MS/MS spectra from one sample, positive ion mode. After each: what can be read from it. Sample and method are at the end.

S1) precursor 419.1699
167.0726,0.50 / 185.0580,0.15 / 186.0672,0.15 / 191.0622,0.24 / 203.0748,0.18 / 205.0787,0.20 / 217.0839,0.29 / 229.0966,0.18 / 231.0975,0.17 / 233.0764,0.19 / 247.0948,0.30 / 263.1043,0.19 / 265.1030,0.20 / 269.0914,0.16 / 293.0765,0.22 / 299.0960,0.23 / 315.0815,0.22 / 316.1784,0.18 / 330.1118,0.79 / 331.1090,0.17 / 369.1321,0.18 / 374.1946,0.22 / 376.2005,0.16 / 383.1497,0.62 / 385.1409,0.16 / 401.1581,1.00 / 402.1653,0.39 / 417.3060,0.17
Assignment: Ion formula C22H27O8+; adduct and structure open. This scan alone may not settle the call. It comes off at 220 s.

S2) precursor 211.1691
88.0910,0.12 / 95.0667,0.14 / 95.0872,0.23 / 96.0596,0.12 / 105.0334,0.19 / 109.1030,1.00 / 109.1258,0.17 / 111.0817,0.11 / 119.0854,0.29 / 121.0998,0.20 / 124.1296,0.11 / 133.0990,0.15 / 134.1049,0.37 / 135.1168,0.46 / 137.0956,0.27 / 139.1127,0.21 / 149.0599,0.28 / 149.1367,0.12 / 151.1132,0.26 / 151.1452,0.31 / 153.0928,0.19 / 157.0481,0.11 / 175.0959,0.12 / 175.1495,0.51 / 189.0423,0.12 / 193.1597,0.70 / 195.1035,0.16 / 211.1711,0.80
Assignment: Ion C13H23O2+, likely [M+H]+ of C13H22O2; structure open. It comes off at 215 s.
Assigned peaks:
95.0872 = C7H11+ loss of C6H12O2
109.1030 = C8H13+ loss of C5H10O2
111.0817 = C7H11O+ loss of C6H12O
121.0998 = C9H13+ loss of C4H10O2
135.1168 = C10H15+ loss of C3H8O2
137.0956 = C9H13O+ loss of C4H10O
139.1127 = C9H15O+ loss of C4H8O
151.1132 = C10H15O+ loss of C3H8O
153.0928 = C9H13O2+ loss of C4H10
175.1495 = C13H19+ loss of 2 H2O
193.1597 = C13H21O+ loss of H2O
211.1711 = precursor

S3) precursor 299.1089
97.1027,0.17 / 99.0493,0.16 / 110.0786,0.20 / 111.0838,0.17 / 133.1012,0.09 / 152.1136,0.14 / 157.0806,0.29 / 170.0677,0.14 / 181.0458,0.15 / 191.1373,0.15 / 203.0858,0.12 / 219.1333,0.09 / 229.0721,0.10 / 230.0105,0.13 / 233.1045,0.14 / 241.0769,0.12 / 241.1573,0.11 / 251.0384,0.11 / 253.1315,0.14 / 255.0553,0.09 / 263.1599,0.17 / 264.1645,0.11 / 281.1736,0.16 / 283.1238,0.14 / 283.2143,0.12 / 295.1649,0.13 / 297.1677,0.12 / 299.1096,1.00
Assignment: Ion formula probably C12H20NaO7+. Another ion of the same compound would help confirm this. Some main peaks are unassigned, so the spectrum may be mixed. It comes off at 228 s.

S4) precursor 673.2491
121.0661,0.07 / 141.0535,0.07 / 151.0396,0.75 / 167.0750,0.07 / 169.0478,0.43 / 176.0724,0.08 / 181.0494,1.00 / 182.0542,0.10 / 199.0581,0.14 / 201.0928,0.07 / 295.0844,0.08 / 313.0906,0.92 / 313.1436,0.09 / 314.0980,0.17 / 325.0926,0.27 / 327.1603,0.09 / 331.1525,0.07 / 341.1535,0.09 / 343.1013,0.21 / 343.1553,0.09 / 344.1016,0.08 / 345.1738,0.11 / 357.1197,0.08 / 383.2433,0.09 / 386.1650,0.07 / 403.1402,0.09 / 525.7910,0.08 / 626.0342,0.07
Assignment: Ion C34H41O14+, likely [M+H]+ of C34H40O14; structure open. It comes off at 211 s.
Assigned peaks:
121.0661 = C8H9O+
141.0535 = C7H9O3+
151.0396 = C8H7O3+
169.0478 = C8H9O4+
181.0494 = C9H9O4+
199.0581 = C9H11O5+
201.0928 = C13H13O2+
295.0844 = C14H15O7+
313.0906 = C14H17O8+
313.1436 = C19H21O4+
325.0926 = C15H17O8+
327.1603 = C20H23O4+
331.1525 = C19H23O5+
341.1535 = C24H21O2+
343.1013 = C15H19O9+
343.1553 = C20H23O5+
357.1197 = C16H21O9+

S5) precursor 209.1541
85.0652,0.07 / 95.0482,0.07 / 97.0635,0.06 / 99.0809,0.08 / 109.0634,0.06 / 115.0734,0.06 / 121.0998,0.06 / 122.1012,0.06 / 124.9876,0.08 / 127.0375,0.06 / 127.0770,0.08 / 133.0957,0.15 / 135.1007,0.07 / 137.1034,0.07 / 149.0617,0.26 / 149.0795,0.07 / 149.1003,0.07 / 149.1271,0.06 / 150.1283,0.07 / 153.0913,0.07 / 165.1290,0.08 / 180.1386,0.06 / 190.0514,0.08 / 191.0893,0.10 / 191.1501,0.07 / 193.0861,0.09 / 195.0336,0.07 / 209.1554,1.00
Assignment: Ion formula C13H21O2+; adduct and structure open. This scan alone may not settle the call. It comes off at 210 s.

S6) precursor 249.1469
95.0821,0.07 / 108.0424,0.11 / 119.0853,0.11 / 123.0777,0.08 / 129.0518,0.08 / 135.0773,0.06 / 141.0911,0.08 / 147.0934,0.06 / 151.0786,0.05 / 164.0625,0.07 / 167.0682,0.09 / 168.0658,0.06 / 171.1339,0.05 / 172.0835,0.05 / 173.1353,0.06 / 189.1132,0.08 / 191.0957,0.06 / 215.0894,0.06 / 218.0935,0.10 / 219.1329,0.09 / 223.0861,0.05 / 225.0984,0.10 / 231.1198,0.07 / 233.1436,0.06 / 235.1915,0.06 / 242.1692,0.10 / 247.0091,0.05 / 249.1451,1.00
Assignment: Ion formula probably C13H22NaO3+. Another ion of the same compound would help confirm this. It comes off at 213 s.

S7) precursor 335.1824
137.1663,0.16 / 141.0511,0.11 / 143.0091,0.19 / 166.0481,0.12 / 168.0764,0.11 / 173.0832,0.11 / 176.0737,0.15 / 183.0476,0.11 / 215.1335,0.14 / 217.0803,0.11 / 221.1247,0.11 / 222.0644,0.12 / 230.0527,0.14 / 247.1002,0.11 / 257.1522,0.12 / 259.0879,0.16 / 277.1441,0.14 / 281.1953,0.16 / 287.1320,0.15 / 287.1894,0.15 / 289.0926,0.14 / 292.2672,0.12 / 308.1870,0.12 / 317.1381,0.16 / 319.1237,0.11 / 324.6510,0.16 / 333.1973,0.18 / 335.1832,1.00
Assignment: Ion formula probably C19H27O5+. The call may need more than this one scan. Some main peaks are unassigned, so the spectrum may be mixed. It comes off at 226 s.

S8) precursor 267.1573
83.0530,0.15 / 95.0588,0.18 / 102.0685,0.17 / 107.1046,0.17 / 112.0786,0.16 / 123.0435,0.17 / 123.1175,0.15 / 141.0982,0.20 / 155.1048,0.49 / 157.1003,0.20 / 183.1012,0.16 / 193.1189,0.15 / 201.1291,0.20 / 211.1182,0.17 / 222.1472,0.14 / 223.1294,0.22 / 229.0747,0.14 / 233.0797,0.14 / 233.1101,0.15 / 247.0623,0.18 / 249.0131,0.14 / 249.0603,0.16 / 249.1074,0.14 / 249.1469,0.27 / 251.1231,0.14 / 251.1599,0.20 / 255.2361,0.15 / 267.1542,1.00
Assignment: Mass differences fit H2O to 249.1469. Low-mass fragments fit 123.1175 C9H15+. It comes off at 213 s.

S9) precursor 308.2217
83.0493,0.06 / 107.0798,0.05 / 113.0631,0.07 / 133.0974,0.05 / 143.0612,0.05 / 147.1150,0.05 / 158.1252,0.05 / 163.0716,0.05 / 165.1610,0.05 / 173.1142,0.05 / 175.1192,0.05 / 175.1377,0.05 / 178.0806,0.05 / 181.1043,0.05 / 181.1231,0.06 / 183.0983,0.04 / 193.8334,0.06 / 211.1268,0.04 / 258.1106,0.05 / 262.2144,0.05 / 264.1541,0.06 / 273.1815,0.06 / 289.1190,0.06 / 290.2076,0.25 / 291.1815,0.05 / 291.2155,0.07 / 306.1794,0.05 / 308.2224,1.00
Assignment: Ion formula probably C18H30NO3+. It comes off at 222 s.

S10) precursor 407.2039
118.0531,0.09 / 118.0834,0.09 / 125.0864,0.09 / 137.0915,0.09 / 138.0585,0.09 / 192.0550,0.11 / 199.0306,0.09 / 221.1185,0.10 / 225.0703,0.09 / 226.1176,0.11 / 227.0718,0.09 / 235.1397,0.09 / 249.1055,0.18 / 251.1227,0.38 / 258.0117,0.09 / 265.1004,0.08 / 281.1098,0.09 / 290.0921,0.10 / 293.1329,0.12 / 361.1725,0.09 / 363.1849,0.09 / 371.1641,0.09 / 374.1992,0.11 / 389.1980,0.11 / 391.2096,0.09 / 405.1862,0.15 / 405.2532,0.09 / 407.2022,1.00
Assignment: Ion formula probably C20H32NaO7+. The call may need more than this one scan. It comes off at 221 s.

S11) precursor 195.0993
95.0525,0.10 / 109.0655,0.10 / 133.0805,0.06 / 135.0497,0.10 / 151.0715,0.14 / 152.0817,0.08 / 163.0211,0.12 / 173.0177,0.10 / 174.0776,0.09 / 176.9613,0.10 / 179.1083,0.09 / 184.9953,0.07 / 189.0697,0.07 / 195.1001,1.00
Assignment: Ion formula probably C9H16NaO3+. This scan alone may not settle the call. It comes off at 225 s.

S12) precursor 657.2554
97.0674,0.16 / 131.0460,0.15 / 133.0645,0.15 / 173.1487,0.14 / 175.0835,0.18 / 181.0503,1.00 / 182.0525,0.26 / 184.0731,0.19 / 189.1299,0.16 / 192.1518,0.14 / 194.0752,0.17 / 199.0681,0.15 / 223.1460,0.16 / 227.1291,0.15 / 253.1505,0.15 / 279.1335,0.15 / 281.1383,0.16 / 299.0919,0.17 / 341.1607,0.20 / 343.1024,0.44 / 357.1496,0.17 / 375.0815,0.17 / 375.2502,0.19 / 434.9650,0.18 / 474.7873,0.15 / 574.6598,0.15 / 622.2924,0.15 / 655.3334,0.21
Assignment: Ion formula probably C34H41O13+. This scan alone may not settle the call. It comes off at 224 s.
Assigned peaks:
133.0645 = C9H9O+
181.0503 = C9H9O4+
223.1460 = C17H19+
227.1291 = C12H19O4+
281.1383 = C15H21O5+
299.0919 = C17H15O5+
341.1607 = C17H25O7+
343.1024 = C15H19O9+
357.1496 = C24H21O3+
375.2502 = C23H35O4+

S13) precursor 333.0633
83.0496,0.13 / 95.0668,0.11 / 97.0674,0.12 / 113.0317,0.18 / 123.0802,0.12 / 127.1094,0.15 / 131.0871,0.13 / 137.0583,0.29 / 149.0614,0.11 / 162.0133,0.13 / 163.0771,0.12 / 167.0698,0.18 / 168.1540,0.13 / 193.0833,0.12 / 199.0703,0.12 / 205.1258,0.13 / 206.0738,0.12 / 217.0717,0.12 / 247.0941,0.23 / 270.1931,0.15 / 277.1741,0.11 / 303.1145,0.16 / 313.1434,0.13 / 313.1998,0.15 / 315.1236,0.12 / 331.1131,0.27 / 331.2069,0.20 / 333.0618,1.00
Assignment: Ion formula C12H14N4NaO4S+; adduct and structure open. Another ion of the same compound would help confirm this. It comes off at 206 s.

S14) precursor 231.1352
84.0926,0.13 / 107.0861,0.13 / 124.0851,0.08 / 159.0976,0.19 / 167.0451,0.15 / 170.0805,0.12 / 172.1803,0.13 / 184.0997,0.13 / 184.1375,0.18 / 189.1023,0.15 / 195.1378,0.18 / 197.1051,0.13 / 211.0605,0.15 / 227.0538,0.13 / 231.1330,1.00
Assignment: Ion formula C13H20NaO2+; adduct and structure open. Another ion of the same compound would help confirm this. It comes off at 214 s.

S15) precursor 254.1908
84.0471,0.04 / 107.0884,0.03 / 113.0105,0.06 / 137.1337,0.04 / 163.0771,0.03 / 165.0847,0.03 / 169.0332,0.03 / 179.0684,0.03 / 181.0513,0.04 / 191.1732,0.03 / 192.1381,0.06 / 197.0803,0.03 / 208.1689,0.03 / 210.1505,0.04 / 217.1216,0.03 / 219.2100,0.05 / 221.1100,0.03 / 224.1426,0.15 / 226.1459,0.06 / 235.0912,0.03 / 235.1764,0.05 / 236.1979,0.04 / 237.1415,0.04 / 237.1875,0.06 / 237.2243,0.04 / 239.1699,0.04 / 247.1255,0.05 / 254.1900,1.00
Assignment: Ion formula probably C18H24N+. This scan alone may not settle the call. It comes off at 228 s.

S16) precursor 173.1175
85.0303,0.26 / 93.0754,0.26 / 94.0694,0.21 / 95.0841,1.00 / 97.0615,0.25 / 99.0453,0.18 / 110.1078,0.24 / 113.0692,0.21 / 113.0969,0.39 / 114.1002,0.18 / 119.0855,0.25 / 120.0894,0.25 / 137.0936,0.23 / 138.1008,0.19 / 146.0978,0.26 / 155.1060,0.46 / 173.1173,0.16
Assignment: Ion C9H17O3+, likely [M+H]+ of C9H16O3; structure open. It comes off at 215 s.
Assigned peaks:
85.0303 = C4H5O2+ loss of C5H12O
95.0841 = C7H11+ loss of C2H6O3
99.0453 = C5H7O2+ loss of C4H10O
113.0969 = C7H13O+ loss of C2H4O2
119.0855 = C9H11+ loss of 3 H2O
155.1060 = C9H15O2+ loss of H2O
173.1173 = precursor
Structure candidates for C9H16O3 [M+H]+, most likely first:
0.05 5-[(1S,2R)-1-hydroxy-2-methylbutyl]oxolan-2-one, CCC(C)C(O)C1CCC(=O)O1
0.04 3-oxo-nonanoic acid, CCCCCCC(=O)CC(=O)O
0.04 7-methyl-3-oxooctanoic acid, CC(C)CCCC(=O)CC(=O)O
0.87 other

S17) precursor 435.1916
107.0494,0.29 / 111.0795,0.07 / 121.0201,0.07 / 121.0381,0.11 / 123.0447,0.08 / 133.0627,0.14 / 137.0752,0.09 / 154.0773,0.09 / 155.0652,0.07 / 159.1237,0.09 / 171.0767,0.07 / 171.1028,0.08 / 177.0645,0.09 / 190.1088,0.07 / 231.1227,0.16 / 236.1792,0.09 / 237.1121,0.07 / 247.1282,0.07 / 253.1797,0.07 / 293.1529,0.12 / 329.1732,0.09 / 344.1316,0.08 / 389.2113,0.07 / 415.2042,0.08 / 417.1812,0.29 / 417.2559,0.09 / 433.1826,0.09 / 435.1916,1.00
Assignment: Mass differences fit H2O to 417.1812, C3H9NO2 to 344.1316. Formula candidates: C25H27N2O5+, score 0.58. Top candidate: [M+H]+ of C25H26N2O5. If C25H27N2O5+: fragment formulas: 417.1812 C25H25N2O4+, 247.1282 C10H19N2O5+, 237.1121 C13H17O4+, 231.1227 C11H19O5+, 190.1088 C8H16NO4+, 177.0645 C9H9N2O2+, 171.1028 C9H15O3+, 171.0767 C7H11N2O3+, 155.0652 C3H11N2O5+, 133.0627 C4H9N2O3+, 123.0447 C7H7O2+, 121.0381 C6H5N2O+, 111.0795 C7H11O+, 107.0494 C7H7O+. It comes off at 211 s.

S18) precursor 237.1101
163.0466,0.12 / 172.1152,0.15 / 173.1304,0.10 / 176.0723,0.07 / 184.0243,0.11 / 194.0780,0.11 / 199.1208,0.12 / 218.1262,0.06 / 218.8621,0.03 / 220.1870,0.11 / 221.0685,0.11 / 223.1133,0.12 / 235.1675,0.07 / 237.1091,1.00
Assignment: Ion formula C11H18NaO4+; adduct and structure open. Another ion of the same compound would help confirm this. It comes off at 227 s.

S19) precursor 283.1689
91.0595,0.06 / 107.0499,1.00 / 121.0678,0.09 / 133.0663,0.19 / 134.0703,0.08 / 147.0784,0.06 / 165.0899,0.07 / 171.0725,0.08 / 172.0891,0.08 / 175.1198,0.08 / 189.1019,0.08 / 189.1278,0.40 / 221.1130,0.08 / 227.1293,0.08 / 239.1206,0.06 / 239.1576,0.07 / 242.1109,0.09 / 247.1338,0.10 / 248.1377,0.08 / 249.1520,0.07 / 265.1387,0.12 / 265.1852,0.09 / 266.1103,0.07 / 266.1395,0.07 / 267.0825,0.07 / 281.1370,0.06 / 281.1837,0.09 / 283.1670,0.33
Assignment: Ion C19H23O2+, likely [M+H]+ of C19H22O2; structure open. It comes off at 217 s.
Assigned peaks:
107.0499 = C7H7O+ loss of C12H16O
133.0663 = C9H9O+ loss of C10H14O
165.0899 = C10H13O2+ loss of C9H10
189.1278 = C13H17O+ loss of C6H6O
283.1670 = precursor

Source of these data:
Species: Homo sapiens
MS platform: maXis
Method: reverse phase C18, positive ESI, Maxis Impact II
Clinical group: healthy
Material: skin swab, chest
Time: Week 8
Dataset: Lululemon clothes study
Tags: clothes, beauty
